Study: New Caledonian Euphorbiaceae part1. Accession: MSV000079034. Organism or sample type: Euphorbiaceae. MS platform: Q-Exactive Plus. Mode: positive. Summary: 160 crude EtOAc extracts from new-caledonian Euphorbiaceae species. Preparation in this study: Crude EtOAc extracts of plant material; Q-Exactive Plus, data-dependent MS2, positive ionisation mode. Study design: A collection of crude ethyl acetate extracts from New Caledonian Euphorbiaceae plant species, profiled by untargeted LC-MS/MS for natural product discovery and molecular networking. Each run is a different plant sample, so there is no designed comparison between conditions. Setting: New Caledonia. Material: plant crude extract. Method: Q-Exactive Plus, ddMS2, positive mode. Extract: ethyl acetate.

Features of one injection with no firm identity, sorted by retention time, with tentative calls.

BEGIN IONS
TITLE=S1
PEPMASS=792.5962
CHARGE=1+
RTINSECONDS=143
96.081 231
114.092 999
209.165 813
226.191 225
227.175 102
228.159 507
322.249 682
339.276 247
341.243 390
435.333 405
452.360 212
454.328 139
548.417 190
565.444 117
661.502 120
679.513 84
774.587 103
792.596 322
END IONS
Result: Fragments with one fitting formula: 114.092 C6H12NO+, 96.081 C6H10N+. No formula scored well. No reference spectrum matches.

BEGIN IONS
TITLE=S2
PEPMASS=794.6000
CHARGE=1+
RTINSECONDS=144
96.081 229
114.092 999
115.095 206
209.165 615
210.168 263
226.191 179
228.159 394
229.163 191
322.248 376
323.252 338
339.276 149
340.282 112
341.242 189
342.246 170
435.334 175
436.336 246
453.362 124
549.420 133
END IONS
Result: Fragments with one fitting formula: 114.092 C6H12NO+, 96.081 C6H10N+. No formula scored well. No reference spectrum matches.

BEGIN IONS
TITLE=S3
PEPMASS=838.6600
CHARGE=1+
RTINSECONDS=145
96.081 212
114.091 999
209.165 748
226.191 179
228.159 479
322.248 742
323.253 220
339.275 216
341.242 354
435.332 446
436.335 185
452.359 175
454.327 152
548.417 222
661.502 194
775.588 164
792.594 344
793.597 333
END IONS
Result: Fragments with one fitting formula: 114.091 C6H12NO+, 96.081 C6H10N+. No formula scored well. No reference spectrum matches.

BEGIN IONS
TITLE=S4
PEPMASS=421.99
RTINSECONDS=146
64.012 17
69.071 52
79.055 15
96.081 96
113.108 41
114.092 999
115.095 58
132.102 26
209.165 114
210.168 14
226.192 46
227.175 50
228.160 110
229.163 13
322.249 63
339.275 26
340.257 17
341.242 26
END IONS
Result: Fragments with one fitting formula: 114.092 C6H12NO+, 96.081 C6H10N+. No formula scored well. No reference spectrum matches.

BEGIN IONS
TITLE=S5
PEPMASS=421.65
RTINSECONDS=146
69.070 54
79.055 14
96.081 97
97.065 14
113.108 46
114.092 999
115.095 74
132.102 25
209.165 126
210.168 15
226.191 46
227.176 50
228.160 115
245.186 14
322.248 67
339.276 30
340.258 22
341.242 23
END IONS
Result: Fragments with one fitting formula: 114.092 C6H12NO+, 96.081 C6H10N+, 69.070 C5H9+. No formula scored well. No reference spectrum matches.

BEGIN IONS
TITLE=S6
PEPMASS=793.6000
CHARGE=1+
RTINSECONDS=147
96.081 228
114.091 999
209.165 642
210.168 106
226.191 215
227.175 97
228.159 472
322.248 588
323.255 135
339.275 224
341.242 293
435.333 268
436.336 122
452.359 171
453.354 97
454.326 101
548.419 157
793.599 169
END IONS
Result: Fragments with one fitting formula: 114.091 C6H12NO+, 96.081 C6H10N+. No formula scored well. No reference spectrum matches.

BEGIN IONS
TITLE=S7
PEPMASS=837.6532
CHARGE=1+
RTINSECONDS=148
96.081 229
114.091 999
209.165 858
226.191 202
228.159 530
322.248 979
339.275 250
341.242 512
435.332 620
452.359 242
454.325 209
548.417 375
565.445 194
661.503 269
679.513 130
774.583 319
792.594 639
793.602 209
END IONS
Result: Fragments with one fitting formula: 114.091 C6H12NO+, 96.081 C6H10N+. No formula scored well. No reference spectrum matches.

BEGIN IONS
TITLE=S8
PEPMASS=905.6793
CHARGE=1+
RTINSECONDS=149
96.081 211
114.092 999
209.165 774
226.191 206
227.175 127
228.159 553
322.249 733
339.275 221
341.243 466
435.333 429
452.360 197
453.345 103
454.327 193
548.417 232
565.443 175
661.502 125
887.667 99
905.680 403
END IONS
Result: Fragments with one fitting formula: 114.092 C6H12NO+, 96.081 C6H10N+. No formula scored well. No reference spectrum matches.

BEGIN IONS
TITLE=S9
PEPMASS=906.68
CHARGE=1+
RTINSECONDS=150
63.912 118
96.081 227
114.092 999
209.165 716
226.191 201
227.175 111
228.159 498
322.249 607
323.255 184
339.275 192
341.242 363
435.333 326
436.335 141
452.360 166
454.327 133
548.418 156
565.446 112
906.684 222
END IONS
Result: Fragments with one fitting formula: 114.092 C6H12NO+, 96.081 C6H10N+. No formula scored well. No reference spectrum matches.

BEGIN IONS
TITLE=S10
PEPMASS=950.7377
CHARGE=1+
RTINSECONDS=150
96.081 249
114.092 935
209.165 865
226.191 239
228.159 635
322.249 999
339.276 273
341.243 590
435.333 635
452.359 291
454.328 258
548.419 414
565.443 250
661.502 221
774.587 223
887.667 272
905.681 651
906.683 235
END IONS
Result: Fragments with one fitting formula: 114.092 C6H12NO+, 96.081 C6H10N+. No formula scored well. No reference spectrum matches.

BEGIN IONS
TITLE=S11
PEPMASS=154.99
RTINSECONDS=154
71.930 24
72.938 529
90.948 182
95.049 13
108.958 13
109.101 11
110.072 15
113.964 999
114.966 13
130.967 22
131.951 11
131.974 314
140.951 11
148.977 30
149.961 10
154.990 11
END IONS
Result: Reads as inorganic or metal-containing ion.

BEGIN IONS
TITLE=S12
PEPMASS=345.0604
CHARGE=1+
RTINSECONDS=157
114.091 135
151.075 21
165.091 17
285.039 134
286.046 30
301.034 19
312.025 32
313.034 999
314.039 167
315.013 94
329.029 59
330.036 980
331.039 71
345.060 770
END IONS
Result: Fragments with one fitting formula: 114.091 C6H12NO+. No formula scored well. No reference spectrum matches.

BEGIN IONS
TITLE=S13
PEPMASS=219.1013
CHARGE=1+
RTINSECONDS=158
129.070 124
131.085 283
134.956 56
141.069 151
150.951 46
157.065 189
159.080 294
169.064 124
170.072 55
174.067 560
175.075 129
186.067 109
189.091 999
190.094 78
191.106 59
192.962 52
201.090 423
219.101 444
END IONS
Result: Fragments with one fitting formula: 157.065 C11H9O+, 131.085 C10H11+, 129.070 C10H9+. No formula scored well. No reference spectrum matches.

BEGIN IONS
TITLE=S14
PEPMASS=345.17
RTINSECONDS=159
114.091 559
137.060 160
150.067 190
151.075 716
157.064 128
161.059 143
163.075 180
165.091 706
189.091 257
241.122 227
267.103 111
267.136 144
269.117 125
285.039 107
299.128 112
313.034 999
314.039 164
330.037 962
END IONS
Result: Fragments with one fitting formula: 157.064 C11H9O+, 114.091 C6H12NO+. No formula scored well. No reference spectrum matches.

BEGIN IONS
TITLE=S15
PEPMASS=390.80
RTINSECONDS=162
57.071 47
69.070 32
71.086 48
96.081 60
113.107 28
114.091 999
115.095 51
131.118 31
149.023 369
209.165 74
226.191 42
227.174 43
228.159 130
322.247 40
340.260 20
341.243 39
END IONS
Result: Fragments with one fitting formula: 149.023 C8H5O3+, 114.091 C6H12NO+, 96.081 C6H10N+. Commonly read as 149.023 (phthalate), though other structures fit. No formula scored well. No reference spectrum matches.

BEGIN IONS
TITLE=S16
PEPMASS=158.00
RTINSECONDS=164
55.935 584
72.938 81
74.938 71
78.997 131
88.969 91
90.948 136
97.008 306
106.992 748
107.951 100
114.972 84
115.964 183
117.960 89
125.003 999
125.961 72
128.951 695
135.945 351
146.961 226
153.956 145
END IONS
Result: Reads as inorganic or metal-containing ion.

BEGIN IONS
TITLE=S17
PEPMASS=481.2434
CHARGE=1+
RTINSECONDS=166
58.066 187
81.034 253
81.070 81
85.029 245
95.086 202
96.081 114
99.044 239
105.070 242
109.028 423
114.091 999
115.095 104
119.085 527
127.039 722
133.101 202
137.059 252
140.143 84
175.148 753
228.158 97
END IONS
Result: Fragments with one fitting formula: 140.143 C9H18N+, 127.039 C6H7O3+, 119.085 C9H11+, 114.091 C6H12NO+, 109.028 C6H5O2+, 105.070 C8H9+, 99.044 C5H7O2+, 96.081 C6H10N+, 95.086 C7H11+, 85.029 C4H5O2+, 81.070 C6H9+, 81.034 C5H5O+, 58.066 C3H8N+. No formula scored well. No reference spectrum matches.

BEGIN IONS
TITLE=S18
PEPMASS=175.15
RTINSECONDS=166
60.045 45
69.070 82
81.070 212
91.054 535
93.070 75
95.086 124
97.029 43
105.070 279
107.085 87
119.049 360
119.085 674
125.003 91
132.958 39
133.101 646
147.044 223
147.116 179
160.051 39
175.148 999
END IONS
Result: Fragments with one fitting formula: 119.085 C9H11+, 107.085 C8H11+, 105.070 C8H9+, 95.086 C7H11+, 93.070 C7H9+, 91.054 C7H7+, 81.070 C6H9+, 69.070 C5H9+. Commonly read as 91.054 (benzyl or tropylium), though other structures fit. No formula scored well. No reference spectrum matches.

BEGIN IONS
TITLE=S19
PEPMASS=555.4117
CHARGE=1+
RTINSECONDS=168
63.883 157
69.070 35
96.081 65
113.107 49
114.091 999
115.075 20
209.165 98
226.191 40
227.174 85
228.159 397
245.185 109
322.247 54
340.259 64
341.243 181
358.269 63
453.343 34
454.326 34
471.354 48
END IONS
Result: Fragments with one fitting formula: 114.091 C6H12NO+, 96.081 C6H10N+. No formula scored well. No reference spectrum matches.

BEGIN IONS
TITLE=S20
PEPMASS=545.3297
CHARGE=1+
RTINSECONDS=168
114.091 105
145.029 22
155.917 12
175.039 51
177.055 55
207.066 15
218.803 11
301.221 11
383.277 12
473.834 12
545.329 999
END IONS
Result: Fragments with one fitting formula: 114.091 C6H12NO+. No formula scored well. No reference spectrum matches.

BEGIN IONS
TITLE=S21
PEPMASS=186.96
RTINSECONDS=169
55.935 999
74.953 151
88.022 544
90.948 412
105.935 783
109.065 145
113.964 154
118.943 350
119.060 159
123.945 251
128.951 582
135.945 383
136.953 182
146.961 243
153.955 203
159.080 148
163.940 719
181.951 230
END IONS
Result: Reads as inorganic or metal-containing ion.

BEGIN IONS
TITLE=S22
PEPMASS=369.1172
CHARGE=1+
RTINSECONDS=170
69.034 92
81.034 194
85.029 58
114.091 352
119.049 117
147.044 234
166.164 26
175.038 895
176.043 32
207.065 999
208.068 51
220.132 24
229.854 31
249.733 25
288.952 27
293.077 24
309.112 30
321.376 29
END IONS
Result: Fragments with one fitting formula: 114.091 C6H12NO+, 85.029 C4H5O2+, 81.034 C5H5O+, 69.034 C4H5O+. No formula scored well. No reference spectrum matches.

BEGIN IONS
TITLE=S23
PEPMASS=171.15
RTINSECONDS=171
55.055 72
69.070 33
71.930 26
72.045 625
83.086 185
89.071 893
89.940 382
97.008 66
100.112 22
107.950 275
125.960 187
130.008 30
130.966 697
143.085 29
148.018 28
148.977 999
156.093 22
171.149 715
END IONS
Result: Fragments with one fitting formula: 89.071 C3H9N2O+, 83.086 C6H11+, 72.045 C3H6NO+, 55.055 C4H7+. No formula scored well. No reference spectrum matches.

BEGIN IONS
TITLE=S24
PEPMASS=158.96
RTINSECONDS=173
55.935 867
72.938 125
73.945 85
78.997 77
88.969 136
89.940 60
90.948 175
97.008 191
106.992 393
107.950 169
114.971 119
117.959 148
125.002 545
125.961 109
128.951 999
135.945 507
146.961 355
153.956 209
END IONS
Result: Reads as inorganic or metal-containing ion.

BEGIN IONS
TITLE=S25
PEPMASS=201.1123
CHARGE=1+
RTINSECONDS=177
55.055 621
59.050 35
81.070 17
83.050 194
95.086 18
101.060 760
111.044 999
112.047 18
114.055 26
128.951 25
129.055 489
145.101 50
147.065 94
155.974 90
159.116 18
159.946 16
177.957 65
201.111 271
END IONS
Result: Possibly a dimer of the ion at 101.060. Fragments with one fitting formula: 147.065 C6H11O4+, 129.055 C6H9O3+, 111.044 C6H7O2+, 101.060 C5H9O2+, 83.050 C5H7O+. No formula scored well. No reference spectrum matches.
